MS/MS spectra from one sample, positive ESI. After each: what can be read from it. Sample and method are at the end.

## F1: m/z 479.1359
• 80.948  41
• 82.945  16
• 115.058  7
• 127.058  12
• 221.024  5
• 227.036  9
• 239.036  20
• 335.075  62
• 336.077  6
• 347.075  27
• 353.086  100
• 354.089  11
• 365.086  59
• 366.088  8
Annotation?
Ranked ion formulas (unconfirmed): C22H24N4NaO5S+ (85% of fragment height). Observed at 1.4 min.

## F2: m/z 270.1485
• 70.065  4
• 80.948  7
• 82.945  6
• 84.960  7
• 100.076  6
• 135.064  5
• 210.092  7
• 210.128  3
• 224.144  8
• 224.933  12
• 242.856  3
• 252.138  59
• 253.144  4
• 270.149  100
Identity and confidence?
Likely formula C17H19NO2 ([M+H]+, ion C17H20NO2+). Observed at 1.1 min.
Annotated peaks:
  70.065: C4H8N+
  100.076: C5H10NO+
  210.092: C14H12NO+ loss of C3H8O
  210.128: C15H16N+ loss of C2H4O2
  224.144: C16H18N+ loss of CH2O2
  252.138: C17H18NO+ loss of H2O
  270.149: precursor

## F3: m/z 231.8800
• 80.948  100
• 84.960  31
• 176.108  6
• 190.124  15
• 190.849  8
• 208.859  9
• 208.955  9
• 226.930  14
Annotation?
Reads as inorganic or metal-containing ion. Observed at 1.5 min.

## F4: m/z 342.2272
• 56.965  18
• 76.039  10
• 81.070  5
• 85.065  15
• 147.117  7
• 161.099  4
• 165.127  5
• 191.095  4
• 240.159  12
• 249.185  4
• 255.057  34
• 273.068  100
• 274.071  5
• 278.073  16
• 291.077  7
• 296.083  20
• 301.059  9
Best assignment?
Ion formula probably C18H32NO5+. This scan alone may not settle the call. Some main peaks are unassigned, so the spectrum may be mixed. Observed at 2.1 min.

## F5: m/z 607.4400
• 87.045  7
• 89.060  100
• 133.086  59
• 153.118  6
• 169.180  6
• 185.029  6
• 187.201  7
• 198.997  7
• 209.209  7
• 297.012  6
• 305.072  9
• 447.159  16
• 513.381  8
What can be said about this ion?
Ion formula probably C32H63O10+. Observed at 2.2 min.
Annotated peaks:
  87.045: C4H7O2+
  89.060: C4H9O2+
  133.086: C6H13O3+
  185.029: C4H9O8+
  513.381: C29H53O7+ loss of C3H10O3

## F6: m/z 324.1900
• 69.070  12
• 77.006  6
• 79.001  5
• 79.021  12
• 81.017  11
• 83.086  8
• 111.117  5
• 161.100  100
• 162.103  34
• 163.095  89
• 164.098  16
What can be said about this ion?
Small ions: 111.117 C8H15+, 83.086 C6H11+, 69.070 C5H9+. Observed at 2.2 min.

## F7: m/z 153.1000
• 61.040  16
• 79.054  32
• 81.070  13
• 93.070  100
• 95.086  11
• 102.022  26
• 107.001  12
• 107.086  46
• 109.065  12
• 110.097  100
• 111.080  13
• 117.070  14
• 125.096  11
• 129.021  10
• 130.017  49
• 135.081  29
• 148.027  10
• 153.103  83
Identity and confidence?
Not annotated. Observed at 1.7 min.

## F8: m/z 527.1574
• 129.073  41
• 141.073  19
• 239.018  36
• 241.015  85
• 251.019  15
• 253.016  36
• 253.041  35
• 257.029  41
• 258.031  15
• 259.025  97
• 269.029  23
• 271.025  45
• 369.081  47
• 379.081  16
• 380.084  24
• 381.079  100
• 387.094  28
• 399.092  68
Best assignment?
Ranked ion formulas (unconfirmed): C16H35N2O13S2+ (100% of fragment height). Observed at 1.9 min.

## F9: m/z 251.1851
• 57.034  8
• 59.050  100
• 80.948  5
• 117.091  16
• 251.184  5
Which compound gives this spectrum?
Tentatively Tetrapropylene glycol, CC(O)COC(C)COC(C)COC(C)CO (C12H26O5, [M+H]+). Class: Organooxygen compounds. Observed at 2.2 min.
Annotated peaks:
  57.034: C3H5O+
  59.050: C3H7O+
  117.091: C6H13O2+
  251.184: precursor
Candidates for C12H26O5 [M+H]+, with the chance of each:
  Tetrapropylene glycol, CC(O)COC(C)COC(C)COC(C)CO, p=53%
  CC(O)COCC(C)OC(C)COCC(C)O, p=7%
  1-[2-[2-(2-hydroxypropoxy)propoxy]propoxy]propan-2-ol, CC(O)COCC(C)OCC(C)OCC(C)O, p=6%
  3-[3-[3-(3-hydroxypropoxy)propoxy]propoxy]propan-1-ol, OCCCOCCCOCCCOCCCO, p=4%
  something else, p=30%

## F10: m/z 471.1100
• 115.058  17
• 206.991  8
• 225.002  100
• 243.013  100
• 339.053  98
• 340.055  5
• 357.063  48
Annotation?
Ranked ion formulas (unconfirmed): C24H23O8S+ (91% of fragment height). Observed at 1.2 min.

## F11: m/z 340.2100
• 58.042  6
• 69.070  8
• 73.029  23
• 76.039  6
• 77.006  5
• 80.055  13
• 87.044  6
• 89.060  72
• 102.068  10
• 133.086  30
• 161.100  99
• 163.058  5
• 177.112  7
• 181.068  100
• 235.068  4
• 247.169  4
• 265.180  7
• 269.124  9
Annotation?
Small ions: 89.060 C4H9O2+, 87.044 C4H7O2+, 76.039 C2H6NO2+, 73.029 C3H5O2+, 69.070 C5H9+. Possible markers: 89.060 (polyethylene glycol unit). Observed at 2.2 min.

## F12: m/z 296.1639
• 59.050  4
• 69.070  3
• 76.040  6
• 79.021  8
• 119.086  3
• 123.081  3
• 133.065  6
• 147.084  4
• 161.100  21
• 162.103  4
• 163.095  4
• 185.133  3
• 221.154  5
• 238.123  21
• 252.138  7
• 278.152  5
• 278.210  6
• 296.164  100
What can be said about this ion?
Neutral losses: H2O to 278.152. Small ions: 123.081 C8H11O+, 119.086 C9H11+, 76.040 C2H6NO2+, 69.070 C5H9+, 59.050 C3H7O+. Observed at 2.2 min.

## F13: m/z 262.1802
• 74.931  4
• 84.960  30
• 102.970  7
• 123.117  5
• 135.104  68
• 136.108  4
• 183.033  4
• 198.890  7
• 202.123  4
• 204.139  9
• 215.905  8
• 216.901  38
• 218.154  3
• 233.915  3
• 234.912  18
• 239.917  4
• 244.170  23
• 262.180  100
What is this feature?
Likely formula C16H23NO2 ([M+H]+, ion C16H24NO2+). Observed at 1.7 min.

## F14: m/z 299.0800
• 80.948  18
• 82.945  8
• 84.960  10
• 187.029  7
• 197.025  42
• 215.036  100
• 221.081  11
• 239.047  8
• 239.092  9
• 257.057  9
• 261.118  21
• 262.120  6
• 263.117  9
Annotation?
Ion formula probably C11H15N4O4S+. This scan alone may not settle the call. Observed at 0.9 min.
Annotated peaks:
  187.029: C5H7N4O2S+
  197.025: C7H7N3O2S+•
  215.036: C7H9N3O3S+•
Candidates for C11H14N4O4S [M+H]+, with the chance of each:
  5'-Methylthioinosine, CSCC1OC(n2cnc3c(=O)[nH]cnc32)C(O)C1O, p=34%
  something else, p=66%

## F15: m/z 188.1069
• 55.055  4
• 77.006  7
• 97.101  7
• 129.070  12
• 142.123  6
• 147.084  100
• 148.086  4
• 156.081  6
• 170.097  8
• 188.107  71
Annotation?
Ion formula probably C12H14NO+. Another ion of the same compound would help confirm this. Some main peaks are unassigned, so the spectrum may be mixed. Observed at 1.6 min.

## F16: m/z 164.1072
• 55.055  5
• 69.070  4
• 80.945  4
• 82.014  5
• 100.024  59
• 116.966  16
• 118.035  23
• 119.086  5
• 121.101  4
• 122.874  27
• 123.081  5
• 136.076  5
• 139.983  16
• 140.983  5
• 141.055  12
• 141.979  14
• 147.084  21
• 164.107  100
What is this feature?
Ion formula probably C10H14NO+. Some main peaks are unassigned, so the spectrum may be mixed. Observed at 1.6 min.

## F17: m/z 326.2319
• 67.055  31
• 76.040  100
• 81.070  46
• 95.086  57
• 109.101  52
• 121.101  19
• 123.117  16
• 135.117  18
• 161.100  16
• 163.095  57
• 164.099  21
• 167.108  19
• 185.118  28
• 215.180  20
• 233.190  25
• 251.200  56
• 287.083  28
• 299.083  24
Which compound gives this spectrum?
Tentatively the lipid FA 16:2;O amide of glycine (C18H31NO4, [M+H]+). Observed at 2.4 min.
Annotated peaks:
  67.055: C5H7+
  76.040: C2H6NO2+
  81.070: C6H9+
  95.086: C7H11+
  109.101: C8H13+
  121.101: C9H13+
  123.117: C9H15+
  135.117: C10H15+
  167.108: C10H15O2+
  185.118: C10H17O3+
  215.180: C16H23+
  233.190: C16H25O+ loss of C2H7NO3
  251.200: C16H27O2+ loss of C2H5NO2

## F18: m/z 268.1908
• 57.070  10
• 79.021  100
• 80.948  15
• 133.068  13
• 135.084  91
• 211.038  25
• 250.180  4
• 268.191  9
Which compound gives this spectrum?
Ion formula probably C15H26NO3+. Some main peaks are unassigned, so the spectrum may be mixed. Observed at 1.6 min.

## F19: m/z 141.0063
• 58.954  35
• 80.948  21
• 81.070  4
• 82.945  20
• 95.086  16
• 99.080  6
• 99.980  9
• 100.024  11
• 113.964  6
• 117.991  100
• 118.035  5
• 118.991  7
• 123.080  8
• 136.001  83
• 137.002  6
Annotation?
Reads as magnesium adduct ion (MgC4H6N2Cl+). Observed at 1.1 min.

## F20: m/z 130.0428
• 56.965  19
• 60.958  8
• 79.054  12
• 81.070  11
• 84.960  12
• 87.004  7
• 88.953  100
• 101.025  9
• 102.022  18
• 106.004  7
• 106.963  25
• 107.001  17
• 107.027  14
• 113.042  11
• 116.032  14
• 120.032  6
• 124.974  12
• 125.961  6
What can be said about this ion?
Small ions: 81.070 C6H9+, 79.054 C6H7+. Observed at 0.9 min.

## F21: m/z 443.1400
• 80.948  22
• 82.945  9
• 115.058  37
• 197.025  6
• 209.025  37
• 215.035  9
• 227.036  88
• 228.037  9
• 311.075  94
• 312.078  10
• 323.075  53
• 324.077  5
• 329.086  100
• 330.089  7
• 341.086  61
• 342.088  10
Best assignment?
Ranked ion formulas (unconfirmed): C21H28KN2O4S+ (91% of fragment height). Top candidate: [M+K]+ of C21H28N2O4S. Assuming C21H28KN2O4S+: fragment formulas: 329.086 C18H17O4S+, 311.075 C18H15O3S+, 115.058 C6H11S+. Observed at 0.9 min.

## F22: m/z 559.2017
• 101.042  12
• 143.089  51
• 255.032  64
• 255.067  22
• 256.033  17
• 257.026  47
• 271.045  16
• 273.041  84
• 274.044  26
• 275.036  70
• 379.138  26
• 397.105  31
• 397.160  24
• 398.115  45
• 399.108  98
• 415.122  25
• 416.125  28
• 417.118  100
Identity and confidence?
Neutral losses: C6H12O6 to 379.138. Observed at 2.3 min.

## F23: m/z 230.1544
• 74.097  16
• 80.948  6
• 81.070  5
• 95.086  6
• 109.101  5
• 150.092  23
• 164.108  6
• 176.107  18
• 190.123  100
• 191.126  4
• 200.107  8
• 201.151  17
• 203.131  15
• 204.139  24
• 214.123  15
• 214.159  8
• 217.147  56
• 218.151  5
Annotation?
Ion formula probably C15H20NO+. Observed at 2.0 min.
Annotated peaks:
  74.097: C4H12N+
  81.070: C6H9+
  95.086: C7H11+
  109.101: C8H13+
  150.092: C9H12NO+ loss of C6H8
  164.108: C10H14NO+ loss of C5H6
  176.107: C11H14NO+ loss of C4H6
  190.123: C12H16NO+ loss of C3H4
  200.107: C13H14NO+ loss of C2H6
  201.151: C14H19N+•
  203.131: C13H17NO+•
  204.139: C13H18NO+ loss of C2H2
  214.123: C14H16NO+ loss of CH4
  217.147: C14H19NO+•

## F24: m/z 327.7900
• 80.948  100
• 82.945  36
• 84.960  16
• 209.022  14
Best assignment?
Reads as inorganic or metal-containing ion. Observed at 0.8 min.

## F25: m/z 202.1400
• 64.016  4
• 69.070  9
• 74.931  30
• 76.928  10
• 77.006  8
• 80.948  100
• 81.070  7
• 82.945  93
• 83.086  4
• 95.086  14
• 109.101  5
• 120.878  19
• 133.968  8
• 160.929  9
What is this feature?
No confident match or formula. Observed at 1.2 min.

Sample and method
Source given for the study: environmental samples
Mass spectrometer: Q Exactive
Preparation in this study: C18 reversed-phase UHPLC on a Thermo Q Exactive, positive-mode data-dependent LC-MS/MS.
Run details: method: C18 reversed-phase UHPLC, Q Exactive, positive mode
Title: EMP 500 Metabolomics
